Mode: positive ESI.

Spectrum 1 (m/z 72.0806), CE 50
Major, 20-100%:
55.0541 [C4H7+ loss of NH3] 72.0807 [precursor]
Minor, 0-20%:
57.0572
Which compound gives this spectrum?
Ion formula C4H10N+; adduct and structure open. May be an in-source fragment. Confidence 1.00. Eluted at 12.1 min.

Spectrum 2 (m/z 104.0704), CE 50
Major, 20-100%:
56.0494 [C3H6N+ loss of CH4O2] 61.0106
Minor, 0-20%:
43.0178 45.0336 57.0334 [C3H5O+ loss of CH5NO] 58.0650 [C3H8N+ loss of CH2O2] 69.0334 71.0298 74.0599 [C3H8NO+ loss of CH2O] 86.0601 87.0442 [C4H7O2+ loss of NH3] 104.0707 [precursor]
Identity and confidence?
Likely formula C4H9NO2 ([M+H]+, ion C4H10NO2+). Confidence 0.86. Eluted at 12.1 min.
Ranked candidates for C4H9NO2 [M+H]+: (3-aminooxetan-3-yl)methanol, NC1(CO)COC1: 11% | none of these: 89%

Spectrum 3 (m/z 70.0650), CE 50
Major, 20-100%:
70.0650 [precursor]
Minor, 0-20%:
43.0542 [C3H7+ loss of HCN] 68.0492
What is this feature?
Ion formula C4H8N+; adduct and structure open. May be an in-source fragment. Confidence 0.99. Eluted at 12.1 min.

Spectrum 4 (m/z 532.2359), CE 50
Major, 20-100%:
70.0650 [C4H8N+] 84.0443 [C4H6NO+] 86.0601 [C4H8NO+] 89.9632 102.0552 [C4H8NO2+] 129.0661 [C5H9N2O2+] 130.0500 [C5H8NO3+] 147.0762 [C5H11N2O3+] 155.0818 [C7H11N2O2+] 159.0754 [C6H11N2O3+] 229.0253 333.9529 360.2787 438.5247
Best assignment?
Tentative composition C20H34N7O10+. Confidence 0.65. Eluted at 12.1 min.
Ranked candidates for C20H33N7O10 [M+H]+: NC(=O)CCC(NC(=O)C(CCC(N)=O)NC(=O)C(CCC(N)=O)NC(=O)C(N)CCC(=O)O)C(=O)O (in silico): 11% | none of these: 89%

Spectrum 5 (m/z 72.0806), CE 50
Major, 20-100%:
55.0541 [C4H7+ loss of NH3] 72.0807 [precursor]
Minor, 0-20%:
57.0572
Annotation?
Ion formula C4H10N+; adduct and structure open. Confidence 1.00. Eluted at 12.0 min.

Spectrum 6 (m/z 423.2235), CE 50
Major, 20-100%:
84.0807 [C5H10N+] 129.1021 [C6H13N2O+]
Minor, 0-20%:
58.0111 84.0445 [C4H6NO+] 102.0549 120.0808 [C8H10N+] 132.9568 139.0868 155.9732 222.1256 240.1353
What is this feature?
[M+H]+ of C20H30N4O6; probably Glu-Lys-Phe, NCCCCC(NC(=O)C(N)CCC(=O)O)C(=O)NC(Cc1ccccc1)C(=O)O or a near isomer. Likely class: Polypeptides. Confidence 0.73. Eluted at 12.0 min.
Ranked candidates for C20H30N4O6 [M+H]+: Glu-Lys-Phe, NCCCCC(NC(=O)C(N)CCC(=O)O)C(=O)NC(Cc1ccccc1)C(=O)O: 73% | none of these: 27%

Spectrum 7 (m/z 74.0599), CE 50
Major, 20-100%:
56.0494 [C3H6N+ loss of H2O] 57.0334 [C3H5O+ loss of NH3] 74.0600 [precursor]
Minor, 0-20%:
45.8094 48.0084 55.0621 61.0421
Best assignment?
Likely formula C3H7NO ([M+H]+, ion C3H8NO+). Confidence 0.92. Eluted at 12.1 min.
Ranked candidates for C3H7NO [M+H]+: Aminoacetone, CC(=O)CN: 15% | Propanamide, CCC(N)=O: 9% | 2-aminoprop-2-en-1-ol, C=C(N)CO: 8% | none of these: 68%

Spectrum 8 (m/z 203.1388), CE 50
Major, 20-100%:
84.0807 [C5H10N+] 86.0962 [C5H12N+] 132.1017 [C6H14NO2+ loss of C3H5NO]
Minor, 0-20%:
198.5772
Annotation?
Likely formula C9H18N2O3 ([M+H]+, ion C9H19N2O3+). Likely class: Carboxylic acids and derivatives. Confidence 0.98. Eluted at 12.1 min.
Ranked candidates for C9H18N2O3 [M+H]+: Ala-Leu, CC(C)CC(NC(=O)C(C)N)C(=O)O: 39% | Ala-Ile, CCC(C)C(NC(=O)C(C)N)C(=O)O: 10% | none of these: 51%

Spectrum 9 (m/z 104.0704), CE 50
Major, 20-100%:
60.0443 [C2H6NO+ loss of C2H4O]
Minor, 0-20%:
42.0337 [C2H4N+ loss of C2H6O2] 46.2103 60.0407
What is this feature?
Likely formula C4H9NO2 ([M+H]+, ion C4H10NO2+). Confidence 0.77. Eluted at 12.1 min.

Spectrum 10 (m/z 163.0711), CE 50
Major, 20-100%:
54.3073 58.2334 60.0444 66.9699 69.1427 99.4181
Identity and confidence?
Ion formula C5H11N2O4+; adduct and structure open. This scan alone may not settle the call. Some main peaks are unassigned, so the spectrum may be mixed. Eluted at 12.1 min.

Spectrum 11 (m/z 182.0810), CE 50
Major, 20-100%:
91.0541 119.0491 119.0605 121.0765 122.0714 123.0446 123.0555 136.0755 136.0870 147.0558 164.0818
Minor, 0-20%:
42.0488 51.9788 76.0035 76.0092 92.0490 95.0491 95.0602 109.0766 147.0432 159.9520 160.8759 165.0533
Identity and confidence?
Ion formula C9H12NO3+; adduct and structure open. The spectrum may be mixed. Eluted at 12.1 min.

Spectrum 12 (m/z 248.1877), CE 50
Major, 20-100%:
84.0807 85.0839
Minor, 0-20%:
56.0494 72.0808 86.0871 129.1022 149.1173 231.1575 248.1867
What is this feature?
Tentative composition C11H24N3O3+. The selected precursor is its M+2 isotope peak. Confidence 0.69. The spectrum may be mixed. Eluted at 12.0 min.

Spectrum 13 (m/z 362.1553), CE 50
Major, 20-100%:
72.0807 [C4H10N+] 84.0443 [C4H6NO+] 130.0497 [C5H8NO3+] 263.0874 [C9H15N2O7+ loss of C5H9NO]
Minor, 0-20%:
55.0542 [C4H7+] 70.0286 [C3H4NO+] 74.0237 [C2H4NO2+] 84.0809 88.0394 102.0549 [C4H8NO2+] 129.1022 148.0603 [C5H10NO4+] 182.0452 215.1028 217.0814 [C8H13N2O5+] 245.0777
What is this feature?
Tentatively Val-Asp-Glu, CC(C)C(N)C(=O)NC(CC(=O)O)C(=O)NC(CCC(=O)O)C(=O)O or a related isomer (C14H23N3O8, [M+H]+). Confidence 0.53. Eluted at 12.1 min.
Ranked candidates for C14H23N3O8 [M+H]+: Val-Asp-Glu, CC(C)C(N)C(=O)NC(CC(=O)O)C(=O)NC(CCC(=O)O)C(=O)O: 26% | CC(C)C(N)C(=O)NC(CC(=O)NC(CCC(=O)O)C(=O)O)C(=O)O (in silico): 4% | none of these: 70%

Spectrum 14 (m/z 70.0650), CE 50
Major, 20-100%:
70.0650 [precursor]
Minor, 0-20%:
41.0385 [C3H5+ loss of CH3N] 43.0542 [C3H7+ loss of HCN] 68.0493
Which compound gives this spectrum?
Ion formula C4H8N+; adduct and structure open. May be an in-source fragment. Confidence 0.99. Eluted at 12.0 min.

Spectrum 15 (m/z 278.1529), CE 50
Major, 20-100%:
56.0494 [C3H6N+] 61.0105 [C2H5S+] 84.0806 [C5H10N+] 104.0527 [C4H10NS+] 129.1021 [C6H13N2O+] 130.0861 [C6H12NO2+] 147.1127 [C6H15N2O2+]
Minor, 0-20%:
74.0599 278.1536 [precursor]
Best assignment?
Tentatively methionyllysine, CSCCC(N)C(=O)NC(CCCCN)C(=O)O or a related isomer (C11H23N3O3S, [M+H]+). Likely class: Carboxylic acids and derivatives. Confidence 0.66. Eluted at 12.1 min.
Ranked candidates for C11H23N3O3S [M+H]+: methionyllysine, CSCCC(N)C(=O)NC(CCCCN)C(=O)O: 66% | none of these: 34%

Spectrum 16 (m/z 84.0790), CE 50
Major, 20-100%:
56.0494 [C3H6N+ loss of C2H4] 84.0806 [precursor]
Minor, 0-20%:
41.0385 [C3H5+ loss of C2H5N] 42.0337 [C2H4N+ loss of C3H6] 55.0542 [C4H7+ loss of CH3N] 67.0540 [C5H7+ loss of NH3] 72.0120
What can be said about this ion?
Likely formula C5H9N ([M+H]+, ion C5H10N+). Confidence 0.87. The spectrum may be mixed. Eluted at 12.0 min.
Ranked candidates for C5H9N [M+H]+: Pentanenitrile, CCCCC#N: 11% | 2-ethyl-3-methyl-2H-azirine, CCC1N=C1C: 5% | 2-Methylbutyronitrile, CCC(C)C#N: 5% | none of these: 79%

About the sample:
Organism or sample type: Escherichia coli
Acquired on: Thermo Orbitrap Exploris 240
Dose: 4x MIC
Material: culture supernatant
Time: 4 h
Strain: clinical isolate
Data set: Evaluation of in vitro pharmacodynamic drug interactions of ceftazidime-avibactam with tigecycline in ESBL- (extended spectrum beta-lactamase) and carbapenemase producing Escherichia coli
